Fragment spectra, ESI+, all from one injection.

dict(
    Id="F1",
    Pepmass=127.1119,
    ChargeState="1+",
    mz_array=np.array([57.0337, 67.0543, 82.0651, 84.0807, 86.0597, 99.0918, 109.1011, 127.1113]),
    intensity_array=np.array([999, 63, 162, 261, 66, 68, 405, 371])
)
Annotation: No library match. Formula: undetermined. Neutral losses: H2O to 109.1011. By mass alone: 109.1011 C8H13+, 99.0918 C5H11N2+, 84.0807 C5H10N+, 82.0651 C5H8N+, 67.0543 C5H7+, 57.0337 C3H5O+. Possible markers: 84.0807 (lysine or pipecolate immonium). Retention time: 3.9 min.

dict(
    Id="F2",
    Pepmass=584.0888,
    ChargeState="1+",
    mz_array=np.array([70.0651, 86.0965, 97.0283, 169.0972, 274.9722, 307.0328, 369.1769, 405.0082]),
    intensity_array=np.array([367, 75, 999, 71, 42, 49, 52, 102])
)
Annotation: [M+NH4]+ of C15H24N2O17P2; a weak lead is Uridine diphosphate glucose, O=c1nc(O)ccn1C1OC(COP(=O)(O)OP(=O)(O)OC2OC(CO)C(O)C(O)C2O)C(O)C1O or something close to it. (p = 0.58). Retention time: 3.9 min.
Chance of each structure for C15H24N2O17P2 [M+NH4]+: Uridine diphosphate glucose, O=c1nc(O)ccn1C1OC(COP(=O)(O)OP(=O)(O)OC2OC(CO)C(O)C(O)C2O)C(O)C1O: 0.58; O=c1ccn(C2OC(COP(=O)(OC3OC(CO)C(O)C(O)C3O)OP(=O)(O)O)C(O)C2O)c(=O)[nH]1: 0.03; something else: 0.39
Peak assignments: 405.0082 = C9H15N2O12P2+; 169.0972 = C8H13N2O2+; 97.0283 = C5H5O2+; 86.0965 = C5H12N+; 70.0651 = C4H8N+

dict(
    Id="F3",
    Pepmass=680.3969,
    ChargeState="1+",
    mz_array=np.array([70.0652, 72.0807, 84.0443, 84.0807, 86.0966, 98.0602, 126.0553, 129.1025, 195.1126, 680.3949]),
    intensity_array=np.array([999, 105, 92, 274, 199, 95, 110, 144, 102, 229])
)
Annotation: Ion formula probably C32H54N7O9+. Another ion of the same compound would help confirm this. (p = 0.77). Retention time: 4.0 min.
Peak assignments: 680.3949 = C32H54N7O9+ (precursor); 195.1126 = C10H15N2O2+; 129.1025 = C6H13N2O+; 126.0553 = C6H8NO2+; 98.0602 = C5H8NO+; 86.0966 = C5H12N+; 84.0807 = C5H10N+; 84.0443 = C4H6NO+; 72.0807 = C4H10N+; 70.0652 = C4H8N+

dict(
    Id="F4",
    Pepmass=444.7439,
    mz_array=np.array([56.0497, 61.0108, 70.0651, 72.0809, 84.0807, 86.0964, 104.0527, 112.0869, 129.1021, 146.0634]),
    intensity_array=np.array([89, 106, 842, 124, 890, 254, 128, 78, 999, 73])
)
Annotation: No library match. Formula: undetermined. By mass alone: 129.1021 C6H13N2O+, 112.0869 C5H10N3+, 86.0964 C5H12N+, 84.0807 C5H10N+, 72.0809 C4H10N+, 70.0651 C4H8N+, 56.0497 C3H6N+. Possible markers: 86.0964 (leucine or isoleucine immonium), 84.0807 (lysine or pipecolate immonium), 70.0651 (proline immonium). Retention time: 4.0 min.

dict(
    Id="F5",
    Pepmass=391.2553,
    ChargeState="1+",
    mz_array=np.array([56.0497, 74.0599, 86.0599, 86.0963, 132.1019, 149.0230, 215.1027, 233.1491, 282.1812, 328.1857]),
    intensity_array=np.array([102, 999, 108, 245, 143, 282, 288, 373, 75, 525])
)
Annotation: Ion formula probably C17H35N4O6+. Another ion of the same compound would help confirm this. (p = 0.57). Retention time: 4.0 min.
Peak assignments: 328.1857 = C15H26N3O5+ loss of C2H9NO; 282.1812 = C14H24N3O3+; 233.1491 = C10H21N2O4+; 215.1027 = C9H15N2O4+; 149.0230 = C8H5O3+; 132.1019 = C6H14NO2+; 86.0963 = C5H12N+; 86.0599 = C4H8NO+; 74.0599 = C3H8NO+; 56.0497 = C3H6N+

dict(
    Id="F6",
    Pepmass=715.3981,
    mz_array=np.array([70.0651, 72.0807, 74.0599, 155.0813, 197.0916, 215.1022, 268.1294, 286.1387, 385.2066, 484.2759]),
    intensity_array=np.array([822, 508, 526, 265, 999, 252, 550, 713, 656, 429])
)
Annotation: Ion formula probably C31H55N8O11+. Another ion of the same compound would help confirm this. (p = 0.59). Retention time: 4.0 min.
Peak assignments: 286.1387 = C12H20N3O5+; 215.1022 = C9H15N2O4+; 197.0916 = C9H13N2O3+; 155.0813 = C7H11N2O2+; 74.0599 = C3H8NO+; 72.0807 = C4H10N+; 70.0651 = C4H8N+

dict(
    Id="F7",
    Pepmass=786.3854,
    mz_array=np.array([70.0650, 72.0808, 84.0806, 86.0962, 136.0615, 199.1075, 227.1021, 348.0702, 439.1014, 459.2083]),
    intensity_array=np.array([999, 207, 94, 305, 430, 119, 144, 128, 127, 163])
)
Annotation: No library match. Formula: undetermined. By mass alone: 136.0615 C5H6N5+, 86.0962 C5H12N+, 84.0806 C5H10N+, 72.0808 C4H10N+, 70.0650 C4H8N+. Possible markers: 136.0615 (protonated adenine), 86.0962 (leucine or isoleucine immonium), 70.0650 (proline immonium). Retention time: 4.1 min.

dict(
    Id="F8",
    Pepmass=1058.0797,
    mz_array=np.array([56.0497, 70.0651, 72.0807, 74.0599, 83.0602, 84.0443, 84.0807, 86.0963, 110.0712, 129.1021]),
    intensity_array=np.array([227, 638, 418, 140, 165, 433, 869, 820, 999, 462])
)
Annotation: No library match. Formula: undetermined. By mass alone: 129.1021 C6H13N2O+, 110.0712 C5H8N3+, 86.0963 C5H12N+, 84.0807 C5H10N+, 84.0443 C4H6NO+, 83.0602 C4H7N2+, 74.0599 C3H8NO+, 72.0807 C4H10N+, 70.0651 C4H8N+, 56.0497 C3H6N+. Possible markers: 110.0712 (histidine immonium), 86.0963 (leucine or isoleucine immonium), 84.0807 (lysine or pipecolate immonium). Retention time: 4.1 min.

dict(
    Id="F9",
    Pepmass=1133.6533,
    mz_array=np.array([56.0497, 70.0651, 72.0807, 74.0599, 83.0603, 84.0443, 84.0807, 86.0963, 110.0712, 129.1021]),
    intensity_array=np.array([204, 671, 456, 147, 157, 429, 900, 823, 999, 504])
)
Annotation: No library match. Formula: undetermined. By mass alone: 129.1021 C6H13N2O+, 110.0712 C5H8N3+, 86.0963 C5H12N+, 84.0807 C5H10N+, 84.0443 C4H6NO+, 83.0603 C4H7N2+, 74.0599 C3H8NO+, 72.0807 C4H10N+, 70.0651 C4H8N+, 56.0497 C3H6N+. Possible markers: 110.0712 (histidine immonium), 86.0963 (leucine or isoleucine immonium), 84.0807 (lysine or pipecolate immonium). Retention time: 4.1 min.

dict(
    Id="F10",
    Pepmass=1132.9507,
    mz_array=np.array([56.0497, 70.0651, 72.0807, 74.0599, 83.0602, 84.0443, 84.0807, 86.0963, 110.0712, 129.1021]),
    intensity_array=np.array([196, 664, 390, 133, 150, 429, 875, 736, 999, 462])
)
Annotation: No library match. Formula: undetermined. By mass alone: 129.1021 C6H13N2O+, 110.0712 C5H8N3+, 86.0963 C5H12N+, 84.0807 C5H10N+, 84.0443 C4H6NO+, 83.0602 C4H7N2+, 74.0599 C3H8NO+, 72.0807 C4H10N+, 70.0651 C4H8N+, 56.0497 C3H6N+. Possible markers: 110.0712 (histidine immonium), 86.0963 (leucine or isoleucine immonium), 84.0807 (lysine or pipecolate immonium). Retention time: 4.2 min.

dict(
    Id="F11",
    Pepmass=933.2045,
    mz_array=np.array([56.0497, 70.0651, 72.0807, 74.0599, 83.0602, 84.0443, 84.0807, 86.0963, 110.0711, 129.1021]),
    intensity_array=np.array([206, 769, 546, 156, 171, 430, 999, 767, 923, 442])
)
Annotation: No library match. Formula: undetermined. By mass alone: 129.1021 C6H13N2O+, 110.0711 C5H8N3+, 86.0963 C5H12N+, 84.0807 C5H10N+, 84.0443 C4H6NO+, 83.0602 C4H7N2+, 74.0599 C3H8NO+, 72.0807 C4H10N+, 70.0651 C4H8N+, 56.0497 C3H6N+. Possible markers: 110.0711 (histidine immonium), 86.0963 (leucine or isoleucine immonium), 84.0807 (lysine or pipecolate immonium). Retention time: 4.2 min.

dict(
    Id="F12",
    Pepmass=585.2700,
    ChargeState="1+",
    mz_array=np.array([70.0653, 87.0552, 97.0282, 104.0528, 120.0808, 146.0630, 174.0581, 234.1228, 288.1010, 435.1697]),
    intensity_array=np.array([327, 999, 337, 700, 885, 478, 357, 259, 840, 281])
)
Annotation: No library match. Formula: undetermined. By mass alone: 120.0808 C8H10N+, 97.0282 C5H5O2+, 87.0552 C3H7N2O+, 70.0653 C4H8N+. Possible markers: 120.0808 (phenylalanine immonium), 70.0653 (proline immonium). Retention time: 4.3 min.

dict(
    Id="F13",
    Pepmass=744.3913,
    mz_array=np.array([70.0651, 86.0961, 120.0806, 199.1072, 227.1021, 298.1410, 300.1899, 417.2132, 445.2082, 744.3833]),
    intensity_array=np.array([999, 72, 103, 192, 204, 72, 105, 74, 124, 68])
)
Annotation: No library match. Formula: undetermined. By mass alone: 120.0806 C8H10N+, 86.0961 C5H12N+, 70.0651 C4H8N+. Possible markers: 70.0651 (proline immonium). Retention time: 4.6 min.

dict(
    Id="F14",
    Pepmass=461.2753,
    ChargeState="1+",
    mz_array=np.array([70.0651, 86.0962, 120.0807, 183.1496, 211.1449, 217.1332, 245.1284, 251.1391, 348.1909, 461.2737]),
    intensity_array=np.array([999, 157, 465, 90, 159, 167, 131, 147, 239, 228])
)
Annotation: [M+H]+ of C24H36N4O5; a weak lead is CC(C)CC(C)NC(=O)C(Cc1ccccc1)NC(=O)C1CCCN1C(=O)C(N)CC(=O)O or something close to it. (p = 0.52). Retention time: 4.6 min.
Peak assignments: 461.2737 = C24H37N4O5+ (precursor); 348.1909 = C18H26N3O4+; 251.1391 = C13H19N2O3+; 245.1284 = C14H17N2O2+; 217.1332 = C13H17N2O+; 183.1496 = C10H19N2O+; 120.0807 = C8H10N+; 86.0962 = C5H12N+; 70.0651 = C4H8N+

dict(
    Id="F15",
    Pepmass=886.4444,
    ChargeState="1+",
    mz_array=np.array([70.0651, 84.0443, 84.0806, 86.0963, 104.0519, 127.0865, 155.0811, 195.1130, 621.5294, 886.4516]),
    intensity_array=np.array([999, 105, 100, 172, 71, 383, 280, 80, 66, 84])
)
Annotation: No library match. Formula: undetermined. By mass alone: 155.0811 C7H11N2O2+, 127.0865 C6H11N2O+, 86.0963 C5H12N+, 84.0806 C5H10N+, 84.0443 C4H6NO+, 70.0651 C4H8N+. Possible markers: 86.0963 (leucine or isoleucine immonium), 70.0651 (proline immonium). Retention time: 4.6 min.

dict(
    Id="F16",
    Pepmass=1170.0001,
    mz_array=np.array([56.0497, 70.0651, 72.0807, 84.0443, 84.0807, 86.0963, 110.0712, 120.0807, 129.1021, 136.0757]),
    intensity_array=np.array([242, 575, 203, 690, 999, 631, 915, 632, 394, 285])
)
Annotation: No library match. Formula: undetermined. By mass alone: 136.0757 C8H10NO+, 129.1021 C6H13N2O+, 120.0807 C8H10N+, 110.0712 C5H8N3+, 86.0963 C5H12N+, 84.0807 C5H10N+, 84.0443 C4H6NO+, 72.0807 C4H10N+, 70.0651 C4H8N+, 56.0497 C3H6N+. Possible markers: 136.0757 (tyrosine immonium), 120.0807 (phenylalanine immonium), 110.0712 (histidine immonium). Retention time: 4.8 min.

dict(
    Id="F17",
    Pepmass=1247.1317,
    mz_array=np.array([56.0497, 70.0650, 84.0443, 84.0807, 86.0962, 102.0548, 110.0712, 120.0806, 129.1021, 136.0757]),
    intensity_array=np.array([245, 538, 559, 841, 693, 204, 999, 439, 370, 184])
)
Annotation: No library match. Formula: undetermined. By mass alone: 136.0757 C8H10NO+, 129.1021 C6H13N2O+, 120.0806 C8H10N+, 110.0712 C5H8N3+, 102.0548 C4H8NO2+, 86.0962 C5H12N+, 84.0807 C5H10N+, 84.0443 C4H6NO+, 70.0650 C4H8N+, 56.0497 C3H6N+. Possible markers: 136.0757 (tyrosine immonium), 120.0806 (phenylalanine immonium), 110.0712 (histidine immonium). Retention time: 4.8 min.

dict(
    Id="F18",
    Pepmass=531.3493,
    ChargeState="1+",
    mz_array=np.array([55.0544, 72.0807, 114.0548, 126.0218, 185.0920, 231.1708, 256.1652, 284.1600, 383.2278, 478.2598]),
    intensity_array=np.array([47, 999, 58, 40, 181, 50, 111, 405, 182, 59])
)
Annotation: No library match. Formula: undetermined. By mass alone: 114.0548 C5H8NO2+, 72.0807 C4H10N+. Retention time: 4.8 min.

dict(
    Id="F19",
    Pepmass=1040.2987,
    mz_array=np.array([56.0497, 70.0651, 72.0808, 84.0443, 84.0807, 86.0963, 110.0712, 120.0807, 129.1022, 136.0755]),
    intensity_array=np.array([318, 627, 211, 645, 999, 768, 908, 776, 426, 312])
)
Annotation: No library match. Formula: undetermined. By mass alone: 136.0755 C8H10NO+, 129.1022 C6H13N2O+, 120.0807 C8H10N+, 110.0712 C5H8N3+, 86.0963 C5H12N+, 84.0807 C5H10N+, 84.0443 C4H6NO+, 72.0808 C4H10N+, 70.0651 C4H8N+, 56.0497 C3H6N+. Possible markers: 136.0755 (tyrosine immonium), 120.0807 (phenylalanine immonium), 110.0712 (histidine immonium). Retention time: 4.8 min.

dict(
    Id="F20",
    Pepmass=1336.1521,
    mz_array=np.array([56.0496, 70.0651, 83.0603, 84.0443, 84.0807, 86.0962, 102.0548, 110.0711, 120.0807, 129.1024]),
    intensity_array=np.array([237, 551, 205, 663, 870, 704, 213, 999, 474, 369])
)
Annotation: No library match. Formula: undetermined. By mass alone: 129.1024 C6H13N2O+, 120.0807 C8H10N+, 110.0711 C5H8N3+, 102.0548 C4H8NO2+, 86.0962 C5H12N+, 84.0807 C5H10N+, 84.0443 C4H6NO+, 83.0603 C4H7N2+, 70.0651 C4H8N+, 56.0496 C3H6N+. Possible markers: 120.0807 (phenylalanine immonium), 110.0711 (histidine immonium), 86.0962 (leucine or isoleucine immonium). Retention time: 4.8 min.

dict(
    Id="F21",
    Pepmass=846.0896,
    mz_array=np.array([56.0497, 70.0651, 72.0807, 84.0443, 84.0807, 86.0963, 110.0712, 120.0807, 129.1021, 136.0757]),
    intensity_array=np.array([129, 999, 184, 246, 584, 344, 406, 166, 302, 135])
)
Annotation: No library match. Formula: undetermined. By mass alone: 136.0757 C8H10NO+, 129.1021 C6H13N2O+, 120.0807 C8H10N+, 110.0712 C5H8N3+, 86.0963 C5H12N+, 84.0807 C5H10N+, 84.0443 C4H6NO+, 72.0807 C4H10N+, 70.0651 C4H8N+, 56.0497 C3H6N+. Possible markers: 120.0807 (phenylalanine immonium), 110.0712 (histidine immonium), 86.0963 (leucine or isoleucine immonium). Retention time: 4.8 min.

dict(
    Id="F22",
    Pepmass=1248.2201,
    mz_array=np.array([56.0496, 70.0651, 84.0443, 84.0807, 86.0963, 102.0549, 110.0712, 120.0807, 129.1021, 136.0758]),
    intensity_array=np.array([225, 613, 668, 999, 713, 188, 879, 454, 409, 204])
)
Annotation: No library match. Formula: undetermined. By mass alone: 136.0758 C8H10NO+, 129.1021 C6H13N2O+, 120.0807 C8H10N+, 110.0712 C5H8N3+, 102.0549 C4H8NO2+, 86.0963 C5H12N+, 84.0807 C5H10N+, 84.0443 C4H6NO+, 70.0651 C4H8N+, 56.0496 C3H6N+. Possible markers: 136.0758 (tyrosine immonium), 120.0807 (phenylalanine immonium), 110.0712 (histidine immonium). Retention time: 4.8 min.

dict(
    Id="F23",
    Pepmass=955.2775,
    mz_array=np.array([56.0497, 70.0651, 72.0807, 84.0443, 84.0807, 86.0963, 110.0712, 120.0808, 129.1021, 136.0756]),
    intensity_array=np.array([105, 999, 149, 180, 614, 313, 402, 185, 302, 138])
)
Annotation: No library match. Formula: undetermined. By mass alone: 136.0756 C8H10NO+, 129.1021 C6H13N2O+, 120.0808 C8H10N+, 110.0712 C5H8N3+, 86.0963 C5H12N+, 84.0807 C5H10N+, 84.0443 C4H6NO+, 72.0807 C4H10N+, 70.0651 C4H8N+, 56.0497 C3H6N+. Possible markers: 120.0808 (phenylalanine immonium), 110.0712 (histidine immonium), 86.0963 (leucine or isoleucine immonium). Retention time: 4.8 min.

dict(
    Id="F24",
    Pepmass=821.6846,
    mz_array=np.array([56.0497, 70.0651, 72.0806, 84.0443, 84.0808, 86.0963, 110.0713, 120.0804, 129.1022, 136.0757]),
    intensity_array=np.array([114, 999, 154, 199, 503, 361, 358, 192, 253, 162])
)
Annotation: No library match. Formula: undetermined. By mass alone: 136.0757 C8H10NO+, 129.1022 C6H13N2O+, 120.0804 C8H10N+, 110.0713 C5H8N3+, 86.0963 C5H12N+, 84.0808 C5H10N+, 84.0443 C4H6NO+, 72.0806 C4H10N+, 70.0651 C4H8N+, 56.0497 C3H6N+. Possible markers: 136.0757 (tyrosine immonium), 120.0804 (phenylalanine immonium), 110.0713 (histidine immonium). Retention time: 4.9 min.

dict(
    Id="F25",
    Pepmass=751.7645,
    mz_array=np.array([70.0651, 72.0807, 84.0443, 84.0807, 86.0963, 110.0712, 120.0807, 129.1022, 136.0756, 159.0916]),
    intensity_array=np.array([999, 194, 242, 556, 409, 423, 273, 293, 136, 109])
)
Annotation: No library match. Formula: undetermined. By mass alone: 159.0916 C10H11N2+, 136.0756 C8H10NO+, 129.1022 C6H13N2O+, 120.0807 C8H10N+, 110.0712 C5H8N3+, 86.0963 C5H12N+, 84.0807 C5H10N+, 84.0443 C4H6NO+, 72.0807 C4H10N+, 70.0651 C4H8N+. Possible markers: 120.0807 (phenylalanine immonium), 110.0712 (histidine immonium), 86.0963 (leucine or isoleucine immonium). Retention time: 4.9 min.

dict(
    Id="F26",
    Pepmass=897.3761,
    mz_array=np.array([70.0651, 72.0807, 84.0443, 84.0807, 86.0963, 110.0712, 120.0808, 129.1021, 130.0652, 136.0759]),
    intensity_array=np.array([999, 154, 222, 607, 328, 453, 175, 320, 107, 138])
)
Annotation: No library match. Formula: undetermined. By mass alone: 136.0759 C8H10NO+, 130.0652 C9H8N+, 129.1021 C6H13N2O+, 120.0808 C8H10N+, 110.0712 C5H8N3+, 86.0963 C5H12N+, 84.0807 C5H10N+, 84.0443 C4H6NO+, 72.0807 C4H10N+, 70.0651 C4H8N+. Possible markers: 120.0808 (phenylalanine immonium), 110.0712 (histidine immonium), 86.0963 (leucine or isoleucine immonium). Retention time: 4.9 min.

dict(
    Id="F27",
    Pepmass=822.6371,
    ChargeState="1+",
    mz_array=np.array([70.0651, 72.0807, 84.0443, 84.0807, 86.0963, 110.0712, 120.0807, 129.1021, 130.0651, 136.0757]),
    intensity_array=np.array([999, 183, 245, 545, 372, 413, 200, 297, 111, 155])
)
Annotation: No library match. Formula: undetermined. By mass alone: 136.0757 C8H10NO+, 130.0651 C9H8N+, 129.1021 C6H13N2O+, 120.0807 C8H10N+, 110.0712 C5H8N3+, 86.0963 C5H12N+, 84.0807 C5H10N+, 84.0443 C4H6NO+, 72.0807 C4H10N+, 70.0651 C4H8N+. Possible markers: 136.0757 (tyrosine immonium), 120.0807 (phenylalanine immonium), 110.0712 (histidine immonium). Retention time: 4.9 min.

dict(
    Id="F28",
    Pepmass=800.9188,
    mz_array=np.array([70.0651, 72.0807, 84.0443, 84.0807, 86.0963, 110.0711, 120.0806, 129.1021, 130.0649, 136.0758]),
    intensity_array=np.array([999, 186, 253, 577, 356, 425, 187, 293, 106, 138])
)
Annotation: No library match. Formula: undetermined. By mass alone: 136.0758 C8H10NO+, 130.0649 C9H8N+, 129.1021 C6H13N2O+, 120.0806 C8H10N+, 110.0711 C5H8N3+, 86.0963 C5H12N+, 84.0807 C5H10N+, 84.0443 C4H6NO+, 72.0807 C4H10N+, 70.0651 C4H8N+. Possible markers: 120.0806 (phenylalanine immonium), 110.0711 (histidine immonium), 86.0963 (leucine or isoleucine immonium). Retention time: 4.9 min.

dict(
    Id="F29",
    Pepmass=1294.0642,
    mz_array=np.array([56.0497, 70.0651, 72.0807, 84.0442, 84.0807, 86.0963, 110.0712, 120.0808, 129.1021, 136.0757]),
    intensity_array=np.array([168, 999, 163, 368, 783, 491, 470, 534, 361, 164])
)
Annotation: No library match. Formula: undetermined. By mass alone: 136.0757 C8H10NO+, 129.1021 C6H13N2O+, 120.0808 C8H10N+, 110.0712 C5H8N3+, 86.0963 C5H12N+, 84.0807 C5H10N+, 84.0442 C4H6NO+, 72.0807 C4H10N+, 70.0651 C4H8N+, 56.0497 C3H6N+. Possible markers: 136.0757 (tyrosine immonium), 120.0808 (phenylalanine immonium), 110.0712 (histidine immonium). Retention time: 4.9 min.

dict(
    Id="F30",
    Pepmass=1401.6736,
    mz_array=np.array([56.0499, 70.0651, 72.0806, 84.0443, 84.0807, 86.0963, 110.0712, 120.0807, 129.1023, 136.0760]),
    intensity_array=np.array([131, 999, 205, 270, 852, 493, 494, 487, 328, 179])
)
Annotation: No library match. Formula: undetermined. By mass alone: 136.0760 C8H10NO+, 129.1023 C6H13N2O+, 120.0807 C8H10N+, 110.0712 C5H8N3+, 86.0963 C5H12N+, 84.0807 C5H10N+, 84.0443 C4H6NO+, 72.0806 C4H10N+, 70.0651 C4H8N+, 56.0499 C3H6N+. Possible markers: 136.0760 (tyrosine immonium), 120.0807 (phenylalanine immonium), 110.0712 (histidine immonium). Retention time: 4.9 min.

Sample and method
Species: Mus musculus
MS platform: Q Exactive
Material: liver
Genotype: wild type
Extract: 70% methanol
Project: BAAT knockout mouse metabolome
Repository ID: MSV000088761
